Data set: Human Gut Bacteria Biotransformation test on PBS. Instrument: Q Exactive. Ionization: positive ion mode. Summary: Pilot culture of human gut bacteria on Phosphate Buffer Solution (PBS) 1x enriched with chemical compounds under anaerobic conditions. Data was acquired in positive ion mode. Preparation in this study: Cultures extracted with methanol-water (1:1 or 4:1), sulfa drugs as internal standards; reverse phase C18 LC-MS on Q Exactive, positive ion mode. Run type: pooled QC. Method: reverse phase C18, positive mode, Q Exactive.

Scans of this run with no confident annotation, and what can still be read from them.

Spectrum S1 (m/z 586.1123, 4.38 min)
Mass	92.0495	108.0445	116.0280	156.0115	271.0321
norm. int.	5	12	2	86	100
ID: No annotation.

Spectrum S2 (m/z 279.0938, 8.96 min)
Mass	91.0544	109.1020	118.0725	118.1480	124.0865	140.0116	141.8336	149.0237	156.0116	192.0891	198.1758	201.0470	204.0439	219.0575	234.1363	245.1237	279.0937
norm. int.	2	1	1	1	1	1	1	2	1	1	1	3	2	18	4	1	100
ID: Precursor loses C6H6 to 201.0470.

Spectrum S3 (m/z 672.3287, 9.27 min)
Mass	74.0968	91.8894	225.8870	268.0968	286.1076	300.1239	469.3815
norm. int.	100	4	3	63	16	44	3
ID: Tentative formulas, best first: C29H56NO12P2+ (89% of fragment height); C34H52NNaO9P+ (89% of fragment height).
